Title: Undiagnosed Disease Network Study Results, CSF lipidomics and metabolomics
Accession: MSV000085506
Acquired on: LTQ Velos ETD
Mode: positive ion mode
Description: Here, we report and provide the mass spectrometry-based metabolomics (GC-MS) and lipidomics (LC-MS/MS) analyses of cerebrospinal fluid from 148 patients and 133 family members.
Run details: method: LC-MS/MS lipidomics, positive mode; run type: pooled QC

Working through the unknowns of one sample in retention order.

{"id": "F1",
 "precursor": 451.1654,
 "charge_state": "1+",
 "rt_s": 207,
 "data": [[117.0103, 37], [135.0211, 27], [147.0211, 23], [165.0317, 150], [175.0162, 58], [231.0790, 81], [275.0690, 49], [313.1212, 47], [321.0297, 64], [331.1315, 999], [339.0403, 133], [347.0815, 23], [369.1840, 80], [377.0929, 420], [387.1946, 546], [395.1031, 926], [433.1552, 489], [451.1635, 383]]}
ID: Mass differences fit H2O to 433.1552, C4H8 to 395.1031. Formula candidates: C19H33O8P2+ 0.74. The first would be C19H32O8P2 as [M+H]+. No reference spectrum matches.

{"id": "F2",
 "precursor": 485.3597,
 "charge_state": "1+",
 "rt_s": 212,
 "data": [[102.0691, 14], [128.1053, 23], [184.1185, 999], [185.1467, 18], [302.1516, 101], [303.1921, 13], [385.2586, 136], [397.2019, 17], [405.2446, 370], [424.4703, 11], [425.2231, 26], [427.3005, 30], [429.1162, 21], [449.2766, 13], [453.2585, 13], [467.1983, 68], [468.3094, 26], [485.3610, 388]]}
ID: Best ion formula, uncertain: C26H49N2O6+. This scan alone may not settle the call. Much of the strong signal is not assigned to this ion.

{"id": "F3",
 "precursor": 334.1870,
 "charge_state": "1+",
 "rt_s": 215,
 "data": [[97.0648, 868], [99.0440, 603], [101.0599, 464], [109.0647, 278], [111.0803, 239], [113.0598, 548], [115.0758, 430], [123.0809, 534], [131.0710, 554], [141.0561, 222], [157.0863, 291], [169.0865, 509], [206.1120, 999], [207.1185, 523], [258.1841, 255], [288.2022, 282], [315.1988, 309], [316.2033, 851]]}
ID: Likely formula C15H24O7 ([M+NH4]+, ion C15H28NO7+). This scan alone may not settle the call. (p = 0.71)

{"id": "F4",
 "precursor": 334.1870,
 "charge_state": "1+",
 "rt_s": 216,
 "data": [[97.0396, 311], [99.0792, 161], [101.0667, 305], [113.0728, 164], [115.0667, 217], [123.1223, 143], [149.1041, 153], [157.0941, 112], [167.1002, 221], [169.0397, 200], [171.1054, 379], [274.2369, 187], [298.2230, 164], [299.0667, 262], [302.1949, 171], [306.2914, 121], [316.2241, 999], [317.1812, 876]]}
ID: Best ion formula, uncertain: C15H28NO7+. This scan alone may not settle the call.

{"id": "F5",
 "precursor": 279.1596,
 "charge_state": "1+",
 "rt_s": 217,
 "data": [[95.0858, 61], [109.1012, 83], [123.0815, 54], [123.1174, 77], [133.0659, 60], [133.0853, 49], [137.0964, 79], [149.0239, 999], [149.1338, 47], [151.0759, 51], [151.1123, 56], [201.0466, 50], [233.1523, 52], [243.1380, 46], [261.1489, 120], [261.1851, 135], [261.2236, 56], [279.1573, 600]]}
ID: Mass differences fit H2O to 261.1489. Fragment formulas: 261.1489 C16H21O3+, 149.0239 C8H5O3+, 109.1012 C8H13+. Likely formula C16H22O4 ([M+H]+, ion C16H23O4+). Class: Benzene and substituted derivatives. (p = 1.00).
Chance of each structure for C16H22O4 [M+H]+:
- Dibutyl phthalate, CCCCOC(=O)c1ccccc1C(=O)OCCCC 15%
- something else 85%

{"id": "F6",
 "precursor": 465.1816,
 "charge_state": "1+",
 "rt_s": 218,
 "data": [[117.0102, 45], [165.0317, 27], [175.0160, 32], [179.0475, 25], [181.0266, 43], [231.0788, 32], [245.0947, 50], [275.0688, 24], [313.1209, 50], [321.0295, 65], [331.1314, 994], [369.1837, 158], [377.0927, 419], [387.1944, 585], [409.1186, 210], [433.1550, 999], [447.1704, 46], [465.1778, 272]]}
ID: Mass differences fit CH4O to 433.1550, C4H8 to 409.1186. Formula candidates: C20H35O8P2+ 0.38. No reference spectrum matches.

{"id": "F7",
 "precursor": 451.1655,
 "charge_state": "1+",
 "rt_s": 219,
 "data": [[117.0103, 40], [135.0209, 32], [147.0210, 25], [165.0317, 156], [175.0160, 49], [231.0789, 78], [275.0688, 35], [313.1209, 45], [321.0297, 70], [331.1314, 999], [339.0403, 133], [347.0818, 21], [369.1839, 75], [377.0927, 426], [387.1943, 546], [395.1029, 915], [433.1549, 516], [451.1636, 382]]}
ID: Mass differences fit H2O to 433.1549, C4H8 to 395.1029. Formula candidates: C19H33O8P2+ 0.70; C24H29NaO5P+ 0.09. The first would be C19H32O8P2 as [M+H]+. If C19H33O8P2+: fragments: 433.1549 C19H31O7P2+, 395.1029 C15H25O8P2+, 377.0927 C15H23O7P2+, 165.0317 C5H10O4P+. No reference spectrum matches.

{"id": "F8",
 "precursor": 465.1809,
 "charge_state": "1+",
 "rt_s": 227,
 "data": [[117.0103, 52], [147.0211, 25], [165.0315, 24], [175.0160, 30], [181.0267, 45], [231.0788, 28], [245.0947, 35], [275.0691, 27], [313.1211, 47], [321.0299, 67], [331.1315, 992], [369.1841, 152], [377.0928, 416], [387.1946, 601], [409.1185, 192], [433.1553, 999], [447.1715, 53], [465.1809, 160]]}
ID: Mass differences fit CH4O to 433.1553, C4H8 to 409.1185. Formula candidates: C20H35O8P2+ 0.82. The first would be C20H34O8P2 as [M+H]+. If C20H35O8P2+: assigned ions: 433.1553 C19H31O7P2+, 409.1185 C16H27O8P2+, 377.0928 C15H23O7P2+, 369.1841 C19H30O5P+. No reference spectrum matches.

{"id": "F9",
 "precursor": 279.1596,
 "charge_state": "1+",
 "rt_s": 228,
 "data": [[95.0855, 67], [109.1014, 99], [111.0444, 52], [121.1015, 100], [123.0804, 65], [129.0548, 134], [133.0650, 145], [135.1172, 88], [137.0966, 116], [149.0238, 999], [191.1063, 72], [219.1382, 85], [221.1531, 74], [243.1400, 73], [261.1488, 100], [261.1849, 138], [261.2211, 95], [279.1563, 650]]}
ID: Main product ions: 149.0238 C8H5O3+, 137.0966 C9H13O+, 133.0650 C9H9O+, 129.0548 C6H9O3+. Likely formula C16H22O4 ([M+H]+, ion C16H23O4+). (p = 1.00).
Chance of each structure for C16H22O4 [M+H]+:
- Dibutyl phthalate, CCCCOC(=O)c1ccccc1C(=O)OCCCC 27%
- Octyl hydrogen phthalate, CCCCCCCCOC(=O)c1ccccc1C(=O)O 4%
- 6-(5-methyl-2-propan-2-ylphenoxy)-6-oxohexanoic acid, Cc1ccc(C(C)C)c(OC(=O)CCCCC(=O)O)c1 4%
- something else 65%

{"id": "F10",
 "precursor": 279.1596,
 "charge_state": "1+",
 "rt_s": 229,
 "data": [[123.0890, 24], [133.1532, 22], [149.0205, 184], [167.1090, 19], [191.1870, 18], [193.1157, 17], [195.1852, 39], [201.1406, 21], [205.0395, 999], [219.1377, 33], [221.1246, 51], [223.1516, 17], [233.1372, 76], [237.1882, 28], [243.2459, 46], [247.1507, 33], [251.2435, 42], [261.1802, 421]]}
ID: Ion formula C16H23O4+; adduct and structure open. This scan alone may not settle the call. Much of the strong signal is not assigned to this ion.

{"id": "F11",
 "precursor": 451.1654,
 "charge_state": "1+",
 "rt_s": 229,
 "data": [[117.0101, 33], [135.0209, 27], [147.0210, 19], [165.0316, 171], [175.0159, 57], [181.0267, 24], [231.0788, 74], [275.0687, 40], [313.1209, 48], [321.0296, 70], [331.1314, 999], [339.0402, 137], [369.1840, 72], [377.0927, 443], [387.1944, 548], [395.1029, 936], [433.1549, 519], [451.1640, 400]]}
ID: Mass differences fit H2O to 433.1549, C4H8 to 395.1029. Formula candidates: C19H33O8P2+ 0.78; C24H29NaO5P+ 0.09. The first would be C19H32O8P2 as [M+H]+. If C19H33O8P2+: peaks explained: 433.1549 C19H31O7P2+, 395.1029 C15H25O8P2+, 377.0927 C15H23O7P2+, 165.0316 C5H10O4P+. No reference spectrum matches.

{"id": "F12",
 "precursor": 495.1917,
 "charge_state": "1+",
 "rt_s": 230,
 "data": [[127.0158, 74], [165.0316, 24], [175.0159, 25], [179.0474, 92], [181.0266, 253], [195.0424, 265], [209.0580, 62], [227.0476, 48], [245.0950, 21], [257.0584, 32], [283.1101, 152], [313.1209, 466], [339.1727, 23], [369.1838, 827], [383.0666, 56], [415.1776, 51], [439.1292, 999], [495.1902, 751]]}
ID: Mass differences fit C4H8 to 439.1292. Formula candidates: C21H37O9P2+ 0.85. The first would be C21H36O9P2 as [M+H]+. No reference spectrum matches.

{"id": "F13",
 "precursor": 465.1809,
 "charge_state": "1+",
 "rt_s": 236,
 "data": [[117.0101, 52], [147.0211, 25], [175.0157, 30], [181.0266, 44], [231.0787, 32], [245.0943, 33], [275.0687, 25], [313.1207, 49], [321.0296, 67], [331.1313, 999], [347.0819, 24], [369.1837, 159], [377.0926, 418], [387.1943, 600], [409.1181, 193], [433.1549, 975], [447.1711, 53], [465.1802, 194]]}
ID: Mass differences fit CH4O to 433.1549, C4H8 to 409.1181. Formula candidates: C20H35O8P2+ 0.82. The first would be C20H34O8P2 as [M+H]+. If C20H35O8P2+: fragments: 433.1549 C19H31O7P2+, 409.1181 C16H27O8P2+, 377.0926 C15H23O7P2+. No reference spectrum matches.

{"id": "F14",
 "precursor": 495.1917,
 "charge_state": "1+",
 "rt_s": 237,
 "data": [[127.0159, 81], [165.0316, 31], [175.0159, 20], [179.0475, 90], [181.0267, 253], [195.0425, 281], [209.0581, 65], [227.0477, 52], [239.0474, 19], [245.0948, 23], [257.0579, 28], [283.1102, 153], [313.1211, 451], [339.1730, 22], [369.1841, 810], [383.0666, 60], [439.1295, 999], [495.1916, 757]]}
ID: Mass differences fit C4H8 to 439.1295. Formula candidates: C21H37O9P2+ 0.85. The first would be C21H36O9P2 as [M+H]+. If C21H37O9P2+: fragment formulas: 439.1295 C17H29O9P2+, 369.1841 C19H30O5P+. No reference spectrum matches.

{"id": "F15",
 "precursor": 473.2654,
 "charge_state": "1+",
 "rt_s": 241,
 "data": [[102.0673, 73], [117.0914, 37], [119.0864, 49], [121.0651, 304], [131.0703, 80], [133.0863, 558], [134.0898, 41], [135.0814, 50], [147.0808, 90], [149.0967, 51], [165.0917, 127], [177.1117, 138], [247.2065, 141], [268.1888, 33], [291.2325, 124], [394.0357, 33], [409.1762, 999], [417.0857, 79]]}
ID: Low-mass fragments fit 165.0917 C10H13O2+, 149.0967 C10H13O+, 133.0863 C6H13O3+, 131.0703 C6H11O3+, 121.0651 C8H9O+. No formula scored well. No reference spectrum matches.

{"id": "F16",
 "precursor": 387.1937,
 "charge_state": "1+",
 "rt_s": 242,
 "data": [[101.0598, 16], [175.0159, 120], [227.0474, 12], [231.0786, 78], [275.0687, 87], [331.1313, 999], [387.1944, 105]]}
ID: Mass differences fit C4H8 to 331.1313. Formula candidates: C19H32O6P+ 0.61; C24H28NaO3+ 0.10. If C19H32O6P+: fragments: 331.1313 C15H24O6P+, 275.0687 C11H16O6P+, 175.0159 C6H8O4P+. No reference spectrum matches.

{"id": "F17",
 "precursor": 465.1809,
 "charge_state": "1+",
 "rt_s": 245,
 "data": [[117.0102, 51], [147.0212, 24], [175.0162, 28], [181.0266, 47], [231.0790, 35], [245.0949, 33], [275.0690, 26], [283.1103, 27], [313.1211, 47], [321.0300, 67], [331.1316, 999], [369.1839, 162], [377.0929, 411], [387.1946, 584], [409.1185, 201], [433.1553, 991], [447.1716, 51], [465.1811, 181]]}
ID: Mass differences fit CH4O to 433.1553, C4H8 to 409.1185. Formula candidates: C20H35O8P2+ 0.81. The first would be C20H34O8P2 as [M+H]+. If C20H35O8P2+: main product ions: 447.1716 C20H33O7P2+, 433.1553 C19H31O7P2+, 409.1185 C16H27O8P2+, 377.0929 C15H23O7P2+, 369.1839 C19H30O5P+, 321.0300 C11H15O7P2+. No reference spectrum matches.

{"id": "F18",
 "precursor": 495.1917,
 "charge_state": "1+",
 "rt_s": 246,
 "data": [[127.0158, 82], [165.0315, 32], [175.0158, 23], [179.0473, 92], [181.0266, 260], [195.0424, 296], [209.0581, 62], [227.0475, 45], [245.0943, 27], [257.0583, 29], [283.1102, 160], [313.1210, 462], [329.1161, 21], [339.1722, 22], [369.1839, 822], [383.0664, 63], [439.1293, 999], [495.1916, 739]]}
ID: Mass differences fit C4H8 to 439.1293. Formula candidates: C21H37O9P2+ 0.85. The first would be C21H36O9P2 as [M+H]+. If C21H37O9P2+: fragments: 439.1293 C17H29O9P2+, 369.1839 C19H30O5P+, 313.1210 C15H22O5P+, 283.1102 C14H20O4P+, 195.0424 C6H12O5P+, 181.0266 C5H10O5P+. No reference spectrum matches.

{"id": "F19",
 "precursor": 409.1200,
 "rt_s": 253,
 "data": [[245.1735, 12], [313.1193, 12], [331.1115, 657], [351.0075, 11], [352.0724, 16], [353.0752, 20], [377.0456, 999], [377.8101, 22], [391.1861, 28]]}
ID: Reads as metal adduct ion. This scan alone may not settle the call. (p = 0.79)

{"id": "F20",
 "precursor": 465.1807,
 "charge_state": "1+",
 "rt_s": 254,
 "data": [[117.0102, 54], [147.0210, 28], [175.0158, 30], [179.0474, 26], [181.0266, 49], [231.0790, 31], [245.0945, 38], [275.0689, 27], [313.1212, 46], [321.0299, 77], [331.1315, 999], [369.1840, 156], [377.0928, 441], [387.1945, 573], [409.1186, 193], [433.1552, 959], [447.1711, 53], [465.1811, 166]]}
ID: Mass differences fit CH4O to 433.1552, C4H8 to 409.1186. Formula candidates: C20H35O8P2+ 0.82. The first would be C20H34O8P2 as [M+H]+. If C20H35O8P2+: peaks explained: 433.1552 C19H31O7P2+, 409.1186 C16H27O8P2+, 377.0928 C15H23O7P2+, 369.1840 C19H30O5P+. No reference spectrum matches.

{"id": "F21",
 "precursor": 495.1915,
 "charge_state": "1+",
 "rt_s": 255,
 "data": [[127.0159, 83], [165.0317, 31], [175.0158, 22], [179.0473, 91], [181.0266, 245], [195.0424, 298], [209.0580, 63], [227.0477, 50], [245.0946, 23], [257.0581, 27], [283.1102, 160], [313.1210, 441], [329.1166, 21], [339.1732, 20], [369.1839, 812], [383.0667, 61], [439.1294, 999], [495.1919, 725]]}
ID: Mass differences fit C4H8 to 439.1294. Formula candidates: C21H37O9P2+ 0.85. The first would be C21H36O9P2 as [M+H]+. If C21H37O9P2+: assigned ions: 439.1294 C17H29O9P2+, 369.1839 C19H30O5P+, 313.1210 C15H22O5P+, 283.1102 C14H20O4P+, 195.0424 C6H12O5P+, 181.0266 C5H10O5P+. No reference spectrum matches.

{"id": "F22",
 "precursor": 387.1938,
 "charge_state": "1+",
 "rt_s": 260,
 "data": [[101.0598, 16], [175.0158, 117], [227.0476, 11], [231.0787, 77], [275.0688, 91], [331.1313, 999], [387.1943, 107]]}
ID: Mass differences fit C4H8 to 331.1313. Formula candidates: C19H32O6P+ 0.59; C24H28NaO3+ 0.09. The first would be C19H31O6P as [M+H]+. If C19H32O6P+: main product ions: 331.1313 C15H24O6P+, 275.0688 C11H16O6P+, 175.0158 C6H8O4P+. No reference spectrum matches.

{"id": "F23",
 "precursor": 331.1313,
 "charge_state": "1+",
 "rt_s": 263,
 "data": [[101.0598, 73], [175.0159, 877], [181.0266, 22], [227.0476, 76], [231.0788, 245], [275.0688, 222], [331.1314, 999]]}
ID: Mass differences fit C4H8 to 275.0688. Fragment formulas: 275.0688 C11H16O6P+, 231.0788 C10H16O4P+, 175.0159 C6H8O4P+. Best ion formula, uncertain: C15H24O6P+. (p = 0.50).
Chance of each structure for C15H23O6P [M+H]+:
- CCCCOP(=O)(OCC1(CO)COC1)Oc1ccccc1 (in silico) 15%
- something else 85%

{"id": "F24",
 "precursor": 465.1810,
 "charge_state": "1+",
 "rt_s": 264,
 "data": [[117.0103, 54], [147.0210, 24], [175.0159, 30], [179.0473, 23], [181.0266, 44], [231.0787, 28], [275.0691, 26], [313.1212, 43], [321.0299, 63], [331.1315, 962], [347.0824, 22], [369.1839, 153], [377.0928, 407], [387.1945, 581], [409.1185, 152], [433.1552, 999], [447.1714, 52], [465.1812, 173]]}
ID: Mass differences fit CH4O to 433.1552, C4H8 to 409.1185. Formula candidates: C20H35O8P2+ 0.79. The first would be C20H34O8P2 as [M+H]+. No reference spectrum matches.

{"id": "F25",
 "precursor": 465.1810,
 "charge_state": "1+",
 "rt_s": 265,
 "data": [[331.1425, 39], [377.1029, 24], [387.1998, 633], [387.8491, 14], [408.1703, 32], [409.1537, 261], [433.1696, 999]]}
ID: Formula candidates: C29H25N2O4+ 0.18. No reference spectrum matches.
